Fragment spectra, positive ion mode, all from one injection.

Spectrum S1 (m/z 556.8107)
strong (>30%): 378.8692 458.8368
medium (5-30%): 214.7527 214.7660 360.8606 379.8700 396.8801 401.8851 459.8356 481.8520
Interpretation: Reads as inorganic or metal-containing ion.

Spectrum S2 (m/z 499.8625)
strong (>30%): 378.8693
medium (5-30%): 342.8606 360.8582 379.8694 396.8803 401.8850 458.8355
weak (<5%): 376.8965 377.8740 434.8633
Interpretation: Reads as inorganic or metal-containing ion.

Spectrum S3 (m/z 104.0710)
strong (>30%): 58.0659 [C3H8N+ loss of CH2O2] 86.0607 [C4H8NO+ loss of H2O] 104.0711 [C4H10NO2+ (precursor)]
medium (5-30%): 57.0343 [C3H5O+ loss of CH5NO] 59.0612 60.0815 [C3H10N+ loss of CO2] 62.0608 [C2H8NO+ loss of C2H2O] 86.0718 87.0445 [C4H7O2+ loss of NH3] 87.0558
Interpretation: [M+H]+ of C4H9NO2, probably 3-aminoisobutanoic acid, CC(CN)C(=O)O.
Structure candidates for C4H9NO2 [M+H]+, most likely first: 3-aminoisobutanoic acid, CC(CN)C(=O)O (77%) | something else (23%)

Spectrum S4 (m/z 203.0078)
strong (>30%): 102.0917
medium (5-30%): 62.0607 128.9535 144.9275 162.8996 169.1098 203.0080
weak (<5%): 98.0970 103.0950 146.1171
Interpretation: Formula: undetermined. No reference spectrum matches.

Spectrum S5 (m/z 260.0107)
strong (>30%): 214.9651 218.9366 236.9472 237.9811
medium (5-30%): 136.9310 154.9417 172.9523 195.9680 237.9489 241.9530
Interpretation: Reads as inorganic or metal-containing ion.

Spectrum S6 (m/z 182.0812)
strong (>30%): 117.9907 123.0442 [C7H7O2+ loss of C2H5NO] 136.0010 136.0757 [C8H10NO+ loss of CH2O2] 141.1134 165.0546 [C9H9O3+ loss of NH3]
medium (5-30%): 99.9803 119.0494 [C8H7O+ loss of CH5NO2] 141.0064 147.0440 [C9H7O2+ loss of H2O + NH3]
Interpretation: Tentatively Tyrosine, NC(Cc1ccc(O)cc1)C(=O)O (C9H11NO3, [M+H]+). The call may need more than this one scan.
Structure candidates for C9H11NO3 [M+H]+, most likely first: Tyrosine, NC(Cc1ccc(O)cc1)C(=O)O (66%) | something else (34%)

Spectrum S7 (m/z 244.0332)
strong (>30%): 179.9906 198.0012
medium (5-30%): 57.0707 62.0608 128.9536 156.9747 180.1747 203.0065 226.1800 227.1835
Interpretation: Low-mass fragments fit 62.0608 C2H8NO+. Formula: undetermined. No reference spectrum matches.

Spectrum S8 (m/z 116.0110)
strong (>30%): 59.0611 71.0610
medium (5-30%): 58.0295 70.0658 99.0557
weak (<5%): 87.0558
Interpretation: Formula: undetermined. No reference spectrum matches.

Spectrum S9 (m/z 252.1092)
strong (>30%): 136.0619 [C5H6N5+]
medium (5-30%): 117.0550 [C5H9O3+] 223.9769 235.1806 241.9875
weak (<5%): 62.9825 165.1390 212.0327 219.1200 242.9908
Interpretation: Tentatively Deoxyadenosine, Nc1ncnc2c1ncn2C1CC(O)C(CO)O1 or a related isomer (C10H13N5O3, [M+H]+).
Structure candidates for C10H13N5O3 [M+H]+, most likely first: Deoxyadenosine, Nc1ncnc2c1ncn2C1CC(O)C(CO)O1 (20%) | 5'-deoxyadenosine, CC1OC(n2cnc3c(N)ncnc32)C(O)C1O (4%) | Oxetanocin A, Nc1ncnc2c1ncn2C1OC(CO)C1CO (3%) | something else (73%)

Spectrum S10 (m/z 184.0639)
strong (>30%): 104.1074 [C5H14NO+ loss of SO3] 142.1169 184.0639 [C5H14NO4S+ (precursor)]
medium (5-30%): 141.1137 142.1107
weak (<5%): 69.0705 139.0865 144.9274 165.1019 166.1338
Interpretation: Best ion formula, uncertain: C5H14NO4S+.
Structure candidates for C5H13NO4S [M+H]+, most likely first: choline sulfate, C[N+](C)(C)CCOS(=O)(=O)[O-] (32%) | something else (68%)

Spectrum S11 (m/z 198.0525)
strong (>30%): 181.0260 [C5H10O5P+ loss of NH3]
medium (5-30%): 69.0706 [C5H9+] 100.0763 135.1169 152.1434 157.1701 180.1021
weak (<5%): 74.0971 107.0858 179.1179
Interpretation: Best ion formula, uncertain: C5H13NO5P+. The call may need more than this one scan.
Structure candidates for C5H9O5P [M+NH4]+, most likely first: O=P12OCC(CO)(CO1)CO2 (16%) | something else (84%)

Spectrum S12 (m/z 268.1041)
strong (>30%): 136.0618 [C5H6N5+ protonated adenine]
weak (<5%): 137.0652 268.1041 [C10H14N5O4+ (precursor)]
Interpretation: [M+H]+ of C10H13N5O4, probably Adenosine, Nc1ncnc2c1ncn2C1OC(CO)C(O)C1O.
Structure candidates for C10H13N5O4 [M+H]+, most likely first: Adenosine, Nc1ncnc2c1ncn2C1OC(CO)C(O)C1O (78%) | something else (22%)

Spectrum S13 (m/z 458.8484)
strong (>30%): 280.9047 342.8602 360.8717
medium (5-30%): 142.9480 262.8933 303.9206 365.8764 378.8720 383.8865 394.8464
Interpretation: Reads as inorganic or metal-containing ion.

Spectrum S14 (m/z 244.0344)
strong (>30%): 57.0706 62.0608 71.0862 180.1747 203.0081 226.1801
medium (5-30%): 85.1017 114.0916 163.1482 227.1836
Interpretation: Low-mass fragments fit 62.0608 C2H8NO+. Formula: undetermined. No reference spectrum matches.

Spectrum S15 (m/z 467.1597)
strong (>30%): 83.0497 [C5H7O+] 181.0259 [C5H10O5P+] 411.0964
medium (5-30%): 98.9846 [H4O4P+] 151.0154 [C4H8O4P+] 175.0155 [C6H8O4P+] 219.1015 [C13H15O3+] 231.0776 313.1194 355.0340
Interpretation: Best ion formula, uncertain: C19H33O9P2+.

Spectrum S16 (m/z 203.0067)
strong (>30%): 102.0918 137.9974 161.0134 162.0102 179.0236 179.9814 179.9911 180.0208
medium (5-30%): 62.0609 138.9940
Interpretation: Formula: undetermined. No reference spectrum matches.

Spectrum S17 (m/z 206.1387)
strong (>30%): 101.0602 [C5H9O2+] 115.9644 188.1282 [C9H18NO3+ loss of H2O]
medium (5-30%): 98.0970 [C6H12N+] 128.1072 [C7H14NO+ loss of C2H6O3] 133.9749 156.9909 171.1256 184.0018 206.1388 [C9H20NO4+ (precursor)]
Interpretation: Best ion formula, uncertain: C9H20NO4+.

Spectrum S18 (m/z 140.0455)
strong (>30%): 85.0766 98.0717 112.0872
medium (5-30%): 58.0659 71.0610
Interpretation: Low-mass fragments fit 71.0610 C3H7N2+. Formula: undetermined. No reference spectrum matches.
